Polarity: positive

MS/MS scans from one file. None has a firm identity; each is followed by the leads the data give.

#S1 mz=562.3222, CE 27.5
++, 5-20%: 55.055 [C4H7+] 69.071 [C5H9+] 79.055 [C6H7+] 81.070 [C6H9+] 83.086 [C6H11+] 91.055 [C7H7+] 93.070 [C7H9+] 223.133 [C13H19O3+] 285.169 [C15H25O5+]. +++, 20-50%: 67.055 [C5H7+] 81.034 [C5H5O+] 267.159 [C15H23O4+]. ++++, >50%: 291.195 [C18H27O3+] 365.232 [C21H33O5+].
Call: C27H48NO11+; most likely C27H44O11 as [M+NH4]+. No structure assigned.

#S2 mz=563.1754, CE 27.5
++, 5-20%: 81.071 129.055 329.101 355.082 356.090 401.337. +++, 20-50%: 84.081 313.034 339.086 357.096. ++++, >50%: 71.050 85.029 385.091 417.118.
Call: Losses from the precursor: C6H10O4 to 417.118. Small ions: 129.055 C6H9O3+, 85.029 C4H5O2+, 84.081 C5H10N+. Often a marker: 84.081 (lysine or pipecolate immonium); isomers are possible. Formula: undetermined. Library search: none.

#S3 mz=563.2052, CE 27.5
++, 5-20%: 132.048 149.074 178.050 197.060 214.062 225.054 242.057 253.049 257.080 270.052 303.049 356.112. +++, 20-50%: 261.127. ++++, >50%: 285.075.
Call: Formula candidates: C27H35N2O9S+ (score 0.50, explains 97%). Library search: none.

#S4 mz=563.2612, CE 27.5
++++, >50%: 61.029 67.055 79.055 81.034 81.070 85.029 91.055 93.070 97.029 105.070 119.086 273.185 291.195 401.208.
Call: Losses from the precursor: C6H10O5 to 401.208. Small ions: 119.086 C9H11+, 105.070 C8H9+, 97.029 C5H5O2+, 93.070 C7H9+, 91.055 C7H7+, 85.029 C4H5O2+, 81.070 C6H9+, 81.034 C5H5O+, 79.055 C6H7+. Often a marker: 91.055 (benzyl or tropylium); isomers are possible. Formula candidates: C26H44O11P+ (score 0.28, explains 82%); C31H40NaO8+ (score 0.15, explains 82%). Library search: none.

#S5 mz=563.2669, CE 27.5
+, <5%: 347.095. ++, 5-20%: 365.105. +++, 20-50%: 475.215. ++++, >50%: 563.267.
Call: Formula: undetermined. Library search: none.

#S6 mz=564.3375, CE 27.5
++, 5-20%: 91.055 [C7H7+] 93.070 [C7H9+] 95.086 [C7H11+] 105.070 [C8H9+] 119.086 [C9H11+] 133.101 [C10H13+] 147.117 [C11H15+]. +++, 20-50%: 67.055 [C5H7+] 79.055 [C6H7+] 109.065 [C7H9O+] 275.200 [C18H27O2+]. ++++, >50%: 81.070 [C6H9+] 349.237 367.248 [C21H35O5+].
Call: C27H50NO11+; most likely C27H46O11 as [M+NH4]+. No structure assigned.

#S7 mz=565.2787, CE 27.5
++, 5-20%: 67.055 [C5H7+] 81.070 [C6H9+] 91.055 [C7H7+] 163.039 [C9H7O3+] 165.054 [C9H9O3+] 177.055 [C10H9O3+] 189.054 [C11H9O3+] 367.226 [C24H31O3+] 395.221 [C25H31O4+] 547.267. +++, 20-50%: 147.044 [C9H7O2+] 231.101 [C14H15O3+]. ++++, >50%: 123.044 [C7H7O2+] 413.232 [C25H33O5+].
Call: C33H41O8+; most likely C33H40O8 as [M+H]+. No structure assigned.

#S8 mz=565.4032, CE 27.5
++, 5-20%: 91.055 [C7H7+]. +++, 20-50%: 93.070 [C7H9+] 105.070 [C8H9+] 107.086 [C8H11+] 119.086 [C9H11+] 121.101 [C9H13+] 131.086 [C10H11+] 133.101 [C10H13+] 143.085 [C11H11+] 145.101 [C11H13+] 157.101 [C12H13+] 171.117 [C13H15+] 221.154 [C14H21O2+]. ++++, >50%: 565.403 [precursor].
Call: Tentatively CC(C#CC1=C(C)CC(O)CC1(C)C)=CC=CC(C)=CC=CC=C(C)C=CC=C(C)C#CC1C(C)=CC(O)CC1(C)C or a related isomer (C40H52O2, [M+H]+). Class: Prenol lipids.
Structure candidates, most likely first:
0.05 violaxanthin, CC(C=CC=C(C)C=CC12OC1(C)CC(O)CC2(C)C)=CC=CC=C(C)C=CC=C(C)C=CC12OC1(C)CC(O)CC2(C)C as [M+H-2H2O]+
0.05 CC(C#CC1=C(C)CC(O)CC1(C)C)=CC=CC(C)=CC=CC=C(C)C=CC=C(C)C#CC1C(C)=CC(O)CC1(C)C as [M+H]+
0.90 something else

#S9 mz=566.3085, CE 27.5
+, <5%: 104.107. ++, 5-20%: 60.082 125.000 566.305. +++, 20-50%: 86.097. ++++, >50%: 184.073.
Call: Small ions: 86.097 C5H12N+. Formula candidates: C26H49NO10P+ (score 0.48, explains 76%); C31H45NNaO7+ (score 0.32, explains 76%). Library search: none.

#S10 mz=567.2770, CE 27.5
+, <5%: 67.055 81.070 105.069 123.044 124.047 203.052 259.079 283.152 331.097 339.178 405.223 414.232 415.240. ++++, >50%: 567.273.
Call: Small ions: 123.044 C7H7O2+, 105.069 C8H9+, 81.070 C6H9+. Formula: undetermined. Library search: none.

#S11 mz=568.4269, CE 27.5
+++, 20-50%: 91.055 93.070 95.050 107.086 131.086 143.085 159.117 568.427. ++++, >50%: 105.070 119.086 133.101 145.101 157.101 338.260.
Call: Small ions: 159.117 C12H15+, 157.101 C12H13+, 145.101 C11H13+, 143.085 C11H11+, 133.101 C10H13+, 131.086 C10H11+, 119.086 C9H11+, 107.086 C8H11+, 105.070 C8H9+, 95.050 C6H7O+, 93.070 C7H9+, 91.055 C7H7+. Often a marker: 91.055 (benzyl or tropylium); isomers are possible. Formula candidates: C36H59NO2P+ (score 0.11, explains 96%). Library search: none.

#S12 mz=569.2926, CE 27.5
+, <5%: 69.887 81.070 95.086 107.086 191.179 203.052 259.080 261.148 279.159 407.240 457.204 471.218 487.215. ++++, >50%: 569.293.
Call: Losses from the precursor: C6H10O5 to 407.240. Small ions: 107.086 C8H11+, 95.086 C7H11+, 81.070 C6H9+. Formula: undetermined. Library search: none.

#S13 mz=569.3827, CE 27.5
+++, 20-50%: 81.070 [C6H9+] 95.086 [C7H11+] 105.070 [C8H9+] 107.086 [C8H11+] 119.086 [C9H11+] 133.101 [C10H13+] 145.101 [C11H13+] 161.096 [C11H13O+] 243.138 [C16H19O2+] 261.148 [C16H21O3+] 405.315 [C29H41O+] 451.321 [C30H43O3+]. ++++, >50%: 191.179 [C14H23+] 279.159 [C16H23O4+].
Call: C35H53O6+; most likely C35H52O6 as [M+H]+. No structure assigned.

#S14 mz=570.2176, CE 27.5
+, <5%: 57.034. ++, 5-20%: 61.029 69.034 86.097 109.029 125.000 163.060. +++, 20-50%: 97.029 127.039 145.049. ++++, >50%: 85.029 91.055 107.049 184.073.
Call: Formula candidates: C26H36NO13+ (score 0.84, explains 76%). Assuming C26H36NO13+: fragment formulas: 163.060 C6H11O5+, 145.049 C6H9O4+, 127.039 C6H7O3+, 109.029 C6H5O2+, 107.049 C7H7O+, 97.029 C5H5O2+, 91.055 C7H7+, 85.029 C4H5O2+, 69.034 C4H5O+, 61.029 C2H5O2+, 57.034 C3H5O+. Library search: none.

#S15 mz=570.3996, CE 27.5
++, 5-20%: 55.055 [C4H7+] 67.055 [C5H7+] 79.055 [C6H7+] 83.086 [C6H11+] 91.055 [C7H7+] 95.086 [C7H11+] 133.101 [C10H13+] 145.101 [C11H13+] 163.111 [C11H15O+]. +++, 20-50%: 81.071 [C6H9+] 95.049 [C6H7O+] 105.070 [C8H9+] 293.211 [C18H29O3+]. ++++, >50%: 275.200 [C18H27O2+].
Call: C31H56NO8+; most likely C31H52O8 as [M+NH4]+. No structure assigned.
